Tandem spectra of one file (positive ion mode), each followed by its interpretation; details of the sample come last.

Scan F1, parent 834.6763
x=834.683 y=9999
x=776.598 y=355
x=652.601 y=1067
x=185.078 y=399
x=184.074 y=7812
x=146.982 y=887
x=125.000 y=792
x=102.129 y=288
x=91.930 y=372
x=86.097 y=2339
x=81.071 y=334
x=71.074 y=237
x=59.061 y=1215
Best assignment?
Low-mass fragments fit 86.097 C5H12N+, 59.061 C2H7N2+. Formula: undetermined. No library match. Observed at 14.5 min.

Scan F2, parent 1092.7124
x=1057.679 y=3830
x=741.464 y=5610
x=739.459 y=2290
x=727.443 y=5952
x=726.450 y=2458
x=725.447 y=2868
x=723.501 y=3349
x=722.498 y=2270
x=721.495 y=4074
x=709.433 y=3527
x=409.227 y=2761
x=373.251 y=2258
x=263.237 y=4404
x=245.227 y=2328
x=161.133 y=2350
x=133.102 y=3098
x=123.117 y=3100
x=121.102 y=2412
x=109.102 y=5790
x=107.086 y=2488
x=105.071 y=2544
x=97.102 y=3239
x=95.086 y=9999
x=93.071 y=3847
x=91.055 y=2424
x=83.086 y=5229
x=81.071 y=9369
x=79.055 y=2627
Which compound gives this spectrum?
Precursor loses H2O + NH3 to 1057.679. Low-mass fragments fit 109.102 C8H13+, 95.086 C7H11+, 93.071 C7H9+, 83.086 C6H11+, 81.071 C6H9+. Formula: undetermined. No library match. Observed at 14.5 min.

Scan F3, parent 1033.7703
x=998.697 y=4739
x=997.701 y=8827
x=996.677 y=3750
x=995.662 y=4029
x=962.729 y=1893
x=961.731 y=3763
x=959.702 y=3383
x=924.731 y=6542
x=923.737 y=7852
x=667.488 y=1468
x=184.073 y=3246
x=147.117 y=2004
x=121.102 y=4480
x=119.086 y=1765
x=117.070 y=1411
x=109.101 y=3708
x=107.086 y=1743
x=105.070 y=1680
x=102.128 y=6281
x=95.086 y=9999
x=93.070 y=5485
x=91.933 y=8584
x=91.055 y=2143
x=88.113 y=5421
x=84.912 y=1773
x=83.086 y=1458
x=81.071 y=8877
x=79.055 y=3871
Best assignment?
Low-mass fragments fit 102.128 C6H16N+, 95.086 C7H11+, 93.070 C7H9+, 88.113 C5H14N+, 81.071 C6H9+. Formula: undetermined. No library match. Observed at 14.5 min.

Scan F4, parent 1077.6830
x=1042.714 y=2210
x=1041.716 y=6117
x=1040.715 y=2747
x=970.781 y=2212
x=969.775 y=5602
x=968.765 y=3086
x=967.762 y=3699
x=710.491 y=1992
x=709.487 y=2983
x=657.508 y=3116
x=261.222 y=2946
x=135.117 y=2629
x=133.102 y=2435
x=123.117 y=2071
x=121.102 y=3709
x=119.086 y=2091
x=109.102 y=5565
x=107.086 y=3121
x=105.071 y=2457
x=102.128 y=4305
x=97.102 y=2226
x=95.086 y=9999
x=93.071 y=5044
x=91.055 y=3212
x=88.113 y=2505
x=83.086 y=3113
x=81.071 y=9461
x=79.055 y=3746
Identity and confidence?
Precursor loses HCl to 1041.716. Low-mass fragments fit 109.102 C8H13+, 102.128 C6H16N+, 95.086 C7H11+, 93.071 C7H9+, 81.071 C6H9+. Formula: undetermined. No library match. Observed at 14.5 min.

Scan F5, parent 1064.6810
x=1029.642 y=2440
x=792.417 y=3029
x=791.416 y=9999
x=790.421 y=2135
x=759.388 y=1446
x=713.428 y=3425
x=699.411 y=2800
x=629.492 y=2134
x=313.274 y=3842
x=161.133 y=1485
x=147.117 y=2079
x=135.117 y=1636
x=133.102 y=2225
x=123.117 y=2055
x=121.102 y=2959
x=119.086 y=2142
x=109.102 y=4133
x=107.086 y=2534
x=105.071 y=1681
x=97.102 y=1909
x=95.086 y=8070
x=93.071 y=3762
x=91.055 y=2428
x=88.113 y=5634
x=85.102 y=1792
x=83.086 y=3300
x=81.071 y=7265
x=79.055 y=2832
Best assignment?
Low-mass fragments fit 109.102 C8H13+, 95.086 C7H11+, 93.071 C7H9+, 88.113 C5H14N+, 81.071 C6H9+. Formula: undetermined. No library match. Observed at 14.5 min.

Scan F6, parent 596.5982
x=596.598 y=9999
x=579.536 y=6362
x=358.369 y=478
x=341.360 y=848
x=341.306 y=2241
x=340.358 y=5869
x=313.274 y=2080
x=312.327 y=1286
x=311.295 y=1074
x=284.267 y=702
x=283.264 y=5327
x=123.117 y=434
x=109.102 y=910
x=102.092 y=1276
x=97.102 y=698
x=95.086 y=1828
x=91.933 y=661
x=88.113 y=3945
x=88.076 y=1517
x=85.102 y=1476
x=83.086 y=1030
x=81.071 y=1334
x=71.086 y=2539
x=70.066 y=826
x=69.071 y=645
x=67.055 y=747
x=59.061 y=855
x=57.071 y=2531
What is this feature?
Tentative composition C38H78NO3+. A better scan would help confirm this. Observed at 14.5 min.
Candidates for C38H77NO3 [M+H]+, with the chance of each: N-dotriacontyl-5,6-dihydroxyhexanamide, CCCCCCCCCCCCCCCCCCCCCCCCCCCCCCCCNC(=O)CCCC(O)CO: 5% | N-(16,18-dihydroxyoctadecyl)icosanamide, CCCCCCCCCCCCCCCCCCCC(=O)NCCCCCCCCCCCCCCCC(O)CCO: 5% | something else: 90%

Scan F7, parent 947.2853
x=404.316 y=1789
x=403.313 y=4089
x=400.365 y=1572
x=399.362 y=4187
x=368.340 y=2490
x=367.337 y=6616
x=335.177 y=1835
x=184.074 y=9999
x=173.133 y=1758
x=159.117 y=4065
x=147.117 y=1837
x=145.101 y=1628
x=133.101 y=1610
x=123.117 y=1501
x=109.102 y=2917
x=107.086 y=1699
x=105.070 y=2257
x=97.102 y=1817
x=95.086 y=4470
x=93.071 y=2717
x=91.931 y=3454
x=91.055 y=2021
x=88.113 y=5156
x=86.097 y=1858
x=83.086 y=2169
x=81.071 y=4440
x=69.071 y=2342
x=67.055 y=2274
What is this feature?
Low-mass fragments fit 109.102 C8H13+, 95.086 C7H11+, 93.071 C7H9+, 88.113 C5H14N+, 81.071 C6H9+. Formula: undetermined. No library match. Observed at 14.5 min.

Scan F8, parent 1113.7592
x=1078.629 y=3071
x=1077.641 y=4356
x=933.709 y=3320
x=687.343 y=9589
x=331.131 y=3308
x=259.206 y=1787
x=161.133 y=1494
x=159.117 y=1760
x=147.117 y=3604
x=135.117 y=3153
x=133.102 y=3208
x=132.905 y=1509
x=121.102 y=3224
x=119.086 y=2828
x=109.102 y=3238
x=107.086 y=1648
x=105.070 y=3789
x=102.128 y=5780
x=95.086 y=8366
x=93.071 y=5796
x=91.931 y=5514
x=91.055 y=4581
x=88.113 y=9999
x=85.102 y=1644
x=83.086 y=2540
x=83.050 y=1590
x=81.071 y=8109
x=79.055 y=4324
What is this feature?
Low-mass fragments fit 102.128 C6H16N+, 95.086 C7H11+, 93.071 C7H9+, 88.113 C5H14N+, 81.071 C6H9+. Formula: undetermined. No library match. Observed at 14.5 min.

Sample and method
Organism: Homo sapiens
Instrument: Q-Exactive
Preparation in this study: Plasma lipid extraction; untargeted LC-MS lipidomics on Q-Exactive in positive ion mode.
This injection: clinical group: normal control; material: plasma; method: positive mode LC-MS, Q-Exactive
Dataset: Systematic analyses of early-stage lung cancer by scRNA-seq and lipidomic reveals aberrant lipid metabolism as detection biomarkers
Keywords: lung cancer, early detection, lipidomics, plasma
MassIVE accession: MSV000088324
